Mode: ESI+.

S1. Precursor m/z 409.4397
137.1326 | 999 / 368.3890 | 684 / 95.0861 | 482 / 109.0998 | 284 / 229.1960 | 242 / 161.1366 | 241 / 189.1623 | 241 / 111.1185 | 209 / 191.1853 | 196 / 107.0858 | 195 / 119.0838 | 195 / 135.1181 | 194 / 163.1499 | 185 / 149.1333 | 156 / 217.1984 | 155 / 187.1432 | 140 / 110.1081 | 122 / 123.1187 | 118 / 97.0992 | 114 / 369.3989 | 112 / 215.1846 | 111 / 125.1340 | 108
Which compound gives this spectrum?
Best ion formula, uncertain: C28H57O+. It comes off at 567 s.

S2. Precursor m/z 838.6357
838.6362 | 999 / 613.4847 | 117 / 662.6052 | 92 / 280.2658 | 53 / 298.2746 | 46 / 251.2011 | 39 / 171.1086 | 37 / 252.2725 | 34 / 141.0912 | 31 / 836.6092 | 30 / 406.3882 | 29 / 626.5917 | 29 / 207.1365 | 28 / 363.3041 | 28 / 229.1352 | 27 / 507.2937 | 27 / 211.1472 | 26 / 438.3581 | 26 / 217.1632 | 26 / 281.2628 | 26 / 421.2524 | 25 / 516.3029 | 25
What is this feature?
The ion is C46H89NNaO10+. This ion alone may not settle the call. It comes off at 590 s.

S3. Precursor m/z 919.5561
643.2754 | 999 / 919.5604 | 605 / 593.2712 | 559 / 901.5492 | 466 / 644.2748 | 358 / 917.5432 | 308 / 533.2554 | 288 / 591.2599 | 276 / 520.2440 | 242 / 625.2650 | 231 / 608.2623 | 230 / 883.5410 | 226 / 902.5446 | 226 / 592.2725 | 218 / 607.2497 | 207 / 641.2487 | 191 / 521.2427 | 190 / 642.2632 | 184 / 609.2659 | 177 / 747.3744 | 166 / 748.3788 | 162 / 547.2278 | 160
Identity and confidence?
C55H75N4O8+; most likely C55H74N4O8 as [M+H]+. No structure assigned. It comes off at 566 s.
Assigned peaks: 520.2440 C29H34N3O6+; 521.2427 C33H33N2O4+; 591.2599 C35H35N4O5+; 593.2712 C32H39N3O8+•; 608.2623 C37H38NO7+; 625.2650 C35H37N4O7+; 643.2754 C35H39N4O8+; 644.2748 C41H40O7+•; 747.3744 C44H51N4O7+; 748.3788 C44H52N4O7+•; 901.5492 C55H73N4O7+ (H2O lost); 919.5604 precursor

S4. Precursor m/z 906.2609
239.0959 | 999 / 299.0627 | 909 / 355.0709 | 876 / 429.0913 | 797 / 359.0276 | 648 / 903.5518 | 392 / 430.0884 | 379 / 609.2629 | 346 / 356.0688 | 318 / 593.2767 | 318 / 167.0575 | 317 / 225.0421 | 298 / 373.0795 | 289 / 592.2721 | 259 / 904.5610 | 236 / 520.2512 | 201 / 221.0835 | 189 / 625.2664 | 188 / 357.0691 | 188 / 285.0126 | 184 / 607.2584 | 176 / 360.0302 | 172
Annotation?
Likely siloxane background ion. It comes off at 608 s.

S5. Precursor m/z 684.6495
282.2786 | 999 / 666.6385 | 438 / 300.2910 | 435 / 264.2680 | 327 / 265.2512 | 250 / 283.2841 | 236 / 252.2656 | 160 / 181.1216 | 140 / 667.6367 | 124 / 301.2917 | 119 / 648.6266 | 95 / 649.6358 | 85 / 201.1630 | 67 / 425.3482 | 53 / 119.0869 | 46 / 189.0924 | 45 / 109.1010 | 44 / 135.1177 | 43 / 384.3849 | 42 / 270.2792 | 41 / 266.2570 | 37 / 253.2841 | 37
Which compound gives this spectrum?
Tentatively the lipid Cer 42:0;O4 (C42H85NO5, [M+H]+). It comes off at 562 s.
Assigned peaks: 109.1010 C8H13+; 135.1177 C10H15+; 181.1216 C11H17O2+; 201.1630 C15H21+; 264.2680 C18H34N+; 265.2512 C18H33O+; 270.2792 C17H36NO+; 282.2786 C18H36NO+; 300.2910 C18H38NO2+; 384.3849 C24H50NO2+; 648.6266 C42H82NO3+ (2 H2O lost); 666.6385 C42H84NO4+ (H2O lost)

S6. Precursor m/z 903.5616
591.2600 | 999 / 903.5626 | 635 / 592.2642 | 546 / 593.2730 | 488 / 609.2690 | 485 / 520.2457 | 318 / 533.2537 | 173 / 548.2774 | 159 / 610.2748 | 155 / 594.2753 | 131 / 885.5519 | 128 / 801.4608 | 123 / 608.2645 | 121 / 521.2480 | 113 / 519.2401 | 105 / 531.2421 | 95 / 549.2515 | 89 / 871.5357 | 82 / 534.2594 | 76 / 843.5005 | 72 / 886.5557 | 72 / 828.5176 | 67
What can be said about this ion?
C55H75N4O7+; most likely C55H74N4O7 as [M+H]+. No structure assigned. Likely class: Tetrapyrroles and derivatives. It comes off at 596 s.
Assigned peaks: 519.2401 C32H31N4O3+; 549.2515 C33H33N4O4+; 591.2600 C35H35N4O5+; 593.2730 C35H37N4O5+; 608.2645 C37H38NO7+; 609.2690 C35H37N4O6+; 801.4608 C49H61N4O6+; 828.5176 C54H70NO6+ (CH5N3O lost); 843.5005 C52H67N4O6+ (C3H8O lost); 871.5357 C54H71N4O6+ (CH4O lost); 885.5519 C55H73N4O6+ (H2O lost); 903.5626 precursor

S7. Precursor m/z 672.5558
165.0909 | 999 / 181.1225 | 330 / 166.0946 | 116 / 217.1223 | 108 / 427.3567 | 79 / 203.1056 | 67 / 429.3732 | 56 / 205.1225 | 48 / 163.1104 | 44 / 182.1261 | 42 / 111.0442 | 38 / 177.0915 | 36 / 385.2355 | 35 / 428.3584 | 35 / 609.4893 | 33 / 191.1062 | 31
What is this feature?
Best ion formula, uncertain: C42H74NO5+. A better scan would help confirm this. It comes off at 571 s.
Assigned peaks: 165.0909 C10H13O2+; 181.1225 C11H17O2+; 203.1056 C13H15O2+; 205.1225 C13H17O2+; 217.1223 C14H17O2+; 427.3567 C29H47O2+; 429.3732 C29H49O2+

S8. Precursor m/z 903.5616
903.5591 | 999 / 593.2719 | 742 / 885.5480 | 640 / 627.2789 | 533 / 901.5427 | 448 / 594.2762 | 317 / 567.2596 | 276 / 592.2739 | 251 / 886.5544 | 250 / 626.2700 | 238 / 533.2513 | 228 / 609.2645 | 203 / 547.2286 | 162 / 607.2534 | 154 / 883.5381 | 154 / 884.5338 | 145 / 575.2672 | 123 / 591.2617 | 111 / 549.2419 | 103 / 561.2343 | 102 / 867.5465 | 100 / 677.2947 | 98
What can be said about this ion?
C55H75N4O7+; most likely C55H74N4O7 as [M+H]+. No structure assigned. It comes off at 577 s.

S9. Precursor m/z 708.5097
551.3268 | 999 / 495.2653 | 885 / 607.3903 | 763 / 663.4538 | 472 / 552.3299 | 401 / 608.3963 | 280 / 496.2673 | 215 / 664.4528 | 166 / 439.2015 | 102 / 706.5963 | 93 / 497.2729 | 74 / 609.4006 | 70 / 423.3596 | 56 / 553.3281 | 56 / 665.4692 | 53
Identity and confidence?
Neutral losses: C2H7N to 663.4538. Tentative formulas, best first: C37H76NO7P2+ (score 0.17, explains 69%). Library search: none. It comes off at 612 s.

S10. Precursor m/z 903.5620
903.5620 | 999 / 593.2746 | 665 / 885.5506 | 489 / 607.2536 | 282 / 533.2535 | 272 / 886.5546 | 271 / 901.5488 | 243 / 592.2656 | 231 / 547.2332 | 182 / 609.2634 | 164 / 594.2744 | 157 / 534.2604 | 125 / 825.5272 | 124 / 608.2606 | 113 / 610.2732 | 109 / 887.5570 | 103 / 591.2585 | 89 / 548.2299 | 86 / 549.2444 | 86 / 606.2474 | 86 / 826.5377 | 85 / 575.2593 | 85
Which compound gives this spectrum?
C55H75N4O7+; most likely C55H74N4O7 as [M+H]+. No structure assigned. Likely class: Tetrapyrroles and derivatives. It comes off at 571 s.
Assigned peaks: 534.2604 C30H36N3O6+; 547.2332 C33H31N4O4+; 548.2299 C34H32N2O5+•; 549.2444 C30H35N3O7+•; 575.2593 C32H37N3O7+•; 591.2585 C35H35N4O5+; 592.2656 C35H36N4O5+•; 593.2746 C35H37N4O5+; 594.2744 C36H38N2O6+•; 606.2474 C37H36NO7+; 607.2536 C35H35N4O6+; 608.2606 C37H38NO7+; 885.5506 C55H73N4O6+ (H2O lost); 903.5620 precursor

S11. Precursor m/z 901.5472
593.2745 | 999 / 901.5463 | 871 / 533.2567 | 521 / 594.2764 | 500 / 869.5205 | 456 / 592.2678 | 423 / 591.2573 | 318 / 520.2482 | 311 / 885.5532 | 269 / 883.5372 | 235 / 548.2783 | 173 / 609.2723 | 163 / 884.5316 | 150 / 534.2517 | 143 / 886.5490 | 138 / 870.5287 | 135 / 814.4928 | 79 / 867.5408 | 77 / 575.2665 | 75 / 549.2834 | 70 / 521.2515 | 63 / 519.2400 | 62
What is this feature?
Best ion formula, uncertain: C55H73N4O7+. A better scan would help confirm this. It comes off at 583 s.
Assigned peaks: 520.2482 C34H34NO4+; 533.2567 C33H33N4O3+; 534.2517 C34H34N2O4+•; 548.2783 C36H38NO4+; 575.2665 C35H35N4O4+; 591.2573 C35H35N4O5+; 592.2678 C37H38NO6+; 593.2745 C35H37N4O5+; 594.2764 C41H38O4+•; 609.2723 C35H37N4O6+; 869.5205 C54H69N4O6+ (CH4O lost); 870.5287 C54H70N4O6+•; 883.5372 C55H71N4O6+ (H2O lost); 901.5463 precursor

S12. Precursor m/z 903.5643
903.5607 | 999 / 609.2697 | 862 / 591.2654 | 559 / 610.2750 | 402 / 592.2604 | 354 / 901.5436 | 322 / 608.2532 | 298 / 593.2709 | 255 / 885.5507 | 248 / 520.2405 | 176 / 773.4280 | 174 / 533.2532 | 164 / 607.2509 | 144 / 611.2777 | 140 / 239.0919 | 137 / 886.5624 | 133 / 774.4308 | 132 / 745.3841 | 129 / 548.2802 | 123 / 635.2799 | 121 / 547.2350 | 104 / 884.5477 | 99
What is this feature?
C55H75N4O7+; most likely C55H74N4O7 as [M+H]+. No structure assigned. It comes off at 600 s.
Assigned peaks: 547.2350 C33H31N4O4+; 548.2802 C36H38NO4+; 608.2532 C36H36N2O7+•; 609.2697 C35H37N4O6+; 745.3841 C46H53N2O7+; 773.4280 C47H57N4O6+; 774.4308 C47H58N4O6+•; 884.5477 C55H72N4O6+•; 885.5507 C55H73N4O6+ (H2O lost); 886.5624 C55H74N4O6+•; 903.5607 precursor

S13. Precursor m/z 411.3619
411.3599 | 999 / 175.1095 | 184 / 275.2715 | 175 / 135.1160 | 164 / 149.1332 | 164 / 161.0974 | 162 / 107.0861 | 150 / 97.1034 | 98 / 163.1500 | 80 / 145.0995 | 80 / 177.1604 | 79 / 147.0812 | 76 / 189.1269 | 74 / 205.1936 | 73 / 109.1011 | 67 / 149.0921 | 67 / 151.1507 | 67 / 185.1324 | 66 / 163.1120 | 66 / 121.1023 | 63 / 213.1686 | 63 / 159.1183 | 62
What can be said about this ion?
Best ion formula, uncertain: C29H47O+. It comes off at 575 s.

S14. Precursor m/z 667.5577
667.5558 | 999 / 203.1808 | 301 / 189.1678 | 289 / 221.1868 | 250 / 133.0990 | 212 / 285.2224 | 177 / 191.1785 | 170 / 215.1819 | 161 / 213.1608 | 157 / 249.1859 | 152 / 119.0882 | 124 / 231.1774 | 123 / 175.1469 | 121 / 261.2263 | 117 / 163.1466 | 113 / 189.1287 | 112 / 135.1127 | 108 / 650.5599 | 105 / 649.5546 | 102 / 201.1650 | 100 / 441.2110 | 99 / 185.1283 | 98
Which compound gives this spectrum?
Small ions: 135.1127 C5H15N2O2+. No formula scored well. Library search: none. It comes off at 621 s.

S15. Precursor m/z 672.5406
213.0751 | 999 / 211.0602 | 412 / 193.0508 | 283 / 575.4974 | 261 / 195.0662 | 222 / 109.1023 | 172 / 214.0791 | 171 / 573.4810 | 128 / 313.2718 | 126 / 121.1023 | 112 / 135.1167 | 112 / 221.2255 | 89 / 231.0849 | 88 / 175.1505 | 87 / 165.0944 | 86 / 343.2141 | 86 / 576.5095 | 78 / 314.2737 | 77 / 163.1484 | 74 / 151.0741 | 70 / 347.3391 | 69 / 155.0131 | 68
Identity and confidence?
Best ion formula, uncertain: C38H74NO8+. A better scan would help confirm this. It comes off at 560 s.
Assigned peaks: 135.1167 C10H15+; 163.1484 C12H19+; 211.0602 C10H11O5+; 213.0751 C10H13O5+; 221.2255 C16H29+; 231.0849 C10H15O6+; 313.2718 C19H37O3+

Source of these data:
Source: Atta texana
Mass spectrometer: maXis
Study design: A laboratory Atta texana fungus garden fed maple leaves was deconstructed into maple leaves, four fungus garden layers (A to D, top to bottom) and three trash locations (top, middle, bottom). Extracts were profiled by LC-MS/MS to map how molecules change as plant material passes through the garden.
Method: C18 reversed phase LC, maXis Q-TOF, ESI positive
Setting: fungus garden layer A
Material: fungus garden
Extract: dichloromethane-methanol (2:1)
Title: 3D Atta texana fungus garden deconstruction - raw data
Keywords: Atta texana, Fungus-growing Atta texana
MassIVE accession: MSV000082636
